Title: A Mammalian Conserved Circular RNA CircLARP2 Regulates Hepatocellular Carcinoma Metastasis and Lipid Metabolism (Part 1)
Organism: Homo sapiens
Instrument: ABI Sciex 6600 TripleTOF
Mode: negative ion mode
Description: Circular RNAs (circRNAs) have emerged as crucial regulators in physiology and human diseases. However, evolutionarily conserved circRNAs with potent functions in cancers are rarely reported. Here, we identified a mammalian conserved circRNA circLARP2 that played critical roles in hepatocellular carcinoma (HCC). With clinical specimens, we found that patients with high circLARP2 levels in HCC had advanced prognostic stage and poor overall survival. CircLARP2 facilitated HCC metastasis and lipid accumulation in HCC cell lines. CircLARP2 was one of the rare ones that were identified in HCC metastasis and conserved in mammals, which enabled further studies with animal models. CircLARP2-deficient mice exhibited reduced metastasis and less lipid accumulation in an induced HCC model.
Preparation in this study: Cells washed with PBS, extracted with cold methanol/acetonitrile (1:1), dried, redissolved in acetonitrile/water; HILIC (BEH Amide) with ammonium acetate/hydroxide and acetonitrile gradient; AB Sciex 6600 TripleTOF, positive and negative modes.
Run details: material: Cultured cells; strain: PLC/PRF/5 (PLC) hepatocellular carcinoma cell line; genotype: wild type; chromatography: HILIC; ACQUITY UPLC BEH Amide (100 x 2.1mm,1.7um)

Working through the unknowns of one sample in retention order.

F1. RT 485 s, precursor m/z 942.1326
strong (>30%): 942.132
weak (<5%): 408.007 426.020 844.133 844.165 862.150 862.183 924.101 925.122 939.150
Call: Likely formula C27H44N7O22P3S ([M-H]-, ion C27H43N7O22P3S-). A better scan would help confirm this. Estimated probability 0.71.
Structure candidates for C27H44N7O22P3S [M-H]-, most likely first: CC(C)(COP(=O)(O)OP(=O)(O)OCC1OC(n2cnc3c(N)ncnc32)C(O)C1OP(=O)(O)O)C(O)C(=O)NCCC(=O)NCCSC(=O)C1OC(O)C(O)C(O)C1O 0.09; CC(C)(COP(=O)(O)OP(=O)(O)OCC1OC(n2cnc3c(N)ncnc32)C(O)C1OP(=O)(O)O)C(O)C(=O)NCCC(=O)NCCSC(=O)C(CCC(=O)O)C(O)(O)O 0.06; none of these 0.85
Peak assignments: m/z 942.132 C27H43N7O22P3S- (precursor); m/z 862.183 C27H43N7O19P3- (loss of SO3); m/z 844.165 C27H40N7O18P2S- (loss of H3PO4)

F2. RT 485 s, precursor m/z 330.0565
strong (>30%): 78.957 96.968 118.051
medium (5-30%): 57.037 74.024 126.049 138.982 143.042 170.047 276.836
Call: Reads as inorganic or metal-containing ion. Estimated probability 0.80.

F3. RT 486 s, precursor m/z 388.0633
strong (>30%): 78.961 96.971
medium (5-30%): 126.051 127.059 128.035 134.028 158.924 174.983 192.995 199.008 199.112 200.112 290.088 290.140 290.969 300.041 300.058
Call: Likely formula C11H20NO12P ([M-H]-, ion C11H19NO12P-). Estimated probability 0.90.
Structure candidates for C11H20NO12P [M-H]-, most likely first: 5-N-Acetyl-9-O-phospho-neuraminic acid, CC(=O)NC1C(O)CC(O)(C(=O)O)OC1C(O)C(O)COP(=O)(O)O 0.41; CC(=O)NC1C(O)CC(OP(=O)(O)O)(C(=O)O)OC1C(O)C(O)CO 0.09; CC(=O)NC(C(O)CC(=O)C(=O)O)C(O)C(O)C(O)COP(=O)(O)O 0.04; CC(=O)C1C(O)C(N)C(C(O)C(O)COP(=O)(O)O)OC1(O)C(=O)O 0.03; none of these 0.43
Peak assignments: m/z 290.088 C11H16NO8- (loss of H3PO4); m/z 199.008 C4H7O9-; m/z 128.035 C5H6NO3-; m/z 96.971 H2O4P-

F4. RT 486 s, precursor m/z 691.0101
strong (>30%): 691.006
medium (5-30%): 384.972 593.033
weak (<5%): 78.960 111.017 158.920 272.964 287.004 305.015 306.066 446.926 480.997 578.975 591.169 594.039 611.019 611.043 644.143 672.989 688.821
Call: Best ion formula, uncertain: C17H20F3N2O20P2-. This ion alone may not settle the call.

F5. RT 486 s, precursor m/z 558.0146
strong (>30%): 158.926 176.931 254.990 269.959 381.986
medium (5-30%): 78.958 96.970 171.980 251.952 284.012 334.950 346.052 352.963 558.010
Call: Reads as inorganic or metal-containing ion. Estimated probability 0.80.

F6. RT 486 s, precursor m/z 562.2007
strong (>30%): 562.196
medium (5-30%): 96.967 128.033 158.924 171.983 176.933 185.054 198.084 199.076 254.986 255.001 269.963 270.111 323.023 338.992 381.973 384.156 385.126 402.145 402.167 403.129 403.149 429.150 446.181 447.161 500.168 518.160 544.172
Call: No confident formula. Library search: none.

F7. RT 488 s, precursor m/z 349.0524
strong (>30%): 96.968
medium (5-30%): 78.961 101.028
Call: Tentative formulas, best first: C10H14N4O8P-, score 0.09. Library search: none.

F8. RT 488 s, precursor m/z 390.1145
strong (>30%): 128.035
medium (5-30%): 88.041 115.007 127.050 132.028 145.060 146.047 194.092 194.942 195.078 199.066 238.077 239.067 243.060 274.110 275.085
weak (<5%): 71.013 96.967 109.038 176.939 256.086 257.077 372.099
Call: Likely formula C14H21N3O10 ([M-H]-, ion C14H20N3O10-). Estimated probability 0.92.
Structure candidates for C14H21N3O10 [M-H]-, most likely first: Glu-Glu-Asp, NC(CCC(=O)O)C(=O)NC(CCC(=O)O)C(=O)NC(CC(=O)O)C(=O)O 0.20; none of these 0.80
Peak assignments: m/z 257.077 C10H13N2O6-; m/z 239.067 C10H11N2O5-; m/z 195.078 C9H11N2O3-; m/z 194.092 C9H12N3O2-; m/z 146.047 C5H8NO4-; m/z 145.060 C5H9N2O3-; m/z 128.035 C5H6NO3-; m/z 88.041 C3H6NO2-; m/z 71.013 C3H3O2-

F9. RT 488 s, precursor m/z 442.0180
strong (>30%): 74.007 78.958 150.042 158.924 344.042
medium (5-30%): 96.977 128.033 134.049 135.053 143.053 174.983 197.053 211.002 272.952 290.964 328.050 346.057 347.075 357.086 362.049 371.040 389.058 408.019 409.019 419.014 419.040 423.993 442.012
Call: [M-H]- of C10H15N5O11P2; best candidate, uncertain: Guanosine diphosphate, Nc1nc(=O)c2ncn(C3OC(COP(=O)(O)OP(=O)(O)O)C(O)C3O)c2[nH]1. Class: Purine nucleotides. Estimated probability 0.58.
Structure candidates for C10H15N5O11P2 [M-H]-, most likely first: Guanosine diphosphate, Nc1nc(=O)c2ncn(C3OC(COP(=O)(O)OP(=O)(O)O)C(O)C3O)c2[nH]1 0.58; Nc1nc2c(ncn2C2OC(CO)C(OP(=O)(O)OP(=O)(O)O)C2O)c(=O)[nH]1 0.06; Nc1nc2c([nH]c(=O)n2C2CC(O)C(COP(=O)(O)OP(=O)(O)O)O2)c(=O)[nH]1 0.04; Nc1[nH]c(=O)nc2c1ncn2C1OC(COP(=O)(O)OP(=O)(O)O)C(O)C1O 0.03; none of these 0.29
Peak assignments: m/z 442.012 C10H14N5O11P2- (precursor); m/z 362.049 C10H13N5O8P- (loss of HPO3); m/z 346.057 C10H13N5O7P- (loss of HO4P); m/z 344.042 C10H11N5O7P- (loss of H3PO4); m/z 78.958 O3P-

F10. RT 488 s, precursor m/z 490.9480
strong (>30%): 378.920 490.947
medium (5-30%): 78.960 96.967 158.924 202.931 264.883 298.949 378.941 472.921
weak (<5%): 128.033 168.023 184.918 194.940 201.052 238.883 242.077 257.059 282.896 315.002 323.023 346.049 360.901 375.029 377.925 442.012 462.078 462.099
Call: Reads as inorganic or metal-containing ion. Estimated probability 0.65.

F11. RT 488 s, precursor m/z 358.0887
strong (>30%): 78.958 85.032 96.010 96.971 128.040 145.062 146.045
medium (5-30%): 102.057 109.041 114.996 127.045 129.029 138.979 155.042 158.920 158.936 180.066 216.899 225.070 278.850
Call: Composition C13H16N3O9-; not identified further. This ion alone may not settle the call. Much of the strong signal is not assigned to this ion.

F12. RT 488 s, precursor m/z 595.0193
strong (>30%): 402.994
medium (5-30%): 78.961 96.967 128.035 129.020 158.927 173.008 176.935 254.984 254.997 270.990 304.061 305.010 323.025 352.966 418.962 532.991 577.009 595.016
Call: Best ion formula, uncertain: C15H21N2O19P2-. This ion alone may not settle the call. Estimated probability 0.71.
Peak assignments: m/z 595.016 C15H21N2O19P2- (precursor); m/z 577.009 C15H19N2O18P2- (loss of H2O); m/z 304.061 C11H15NO7P-; m/z 173.008 C6H5O6-; m/z 129.020 C5H5O4-; m/z 128.035 C5H6NO3-

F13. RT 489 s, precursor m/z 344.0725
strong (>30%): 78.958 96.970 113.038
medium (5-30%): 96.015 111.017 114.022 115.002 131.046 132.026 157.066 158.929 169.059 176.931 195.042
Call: Best ion formula, uncertain: C12H14N3O9-. This ion alone may not settle the call.

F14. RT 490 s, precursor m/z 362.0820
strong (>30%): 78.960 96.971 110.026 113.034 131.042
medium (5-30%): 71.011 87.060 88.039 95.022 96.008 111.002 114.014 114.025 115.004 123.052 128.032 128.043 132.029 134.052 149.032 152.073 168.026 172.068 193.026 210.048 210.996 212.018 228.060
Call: Composition C12H16N3O10-; not identified further. A better scan would help confirm this.

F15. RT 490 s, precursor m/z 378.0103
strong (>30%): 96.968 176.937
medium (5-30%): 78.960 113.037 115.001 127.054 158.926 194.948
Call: Reads as inorganic or metal-containing ion. Estimated probability 0.80.
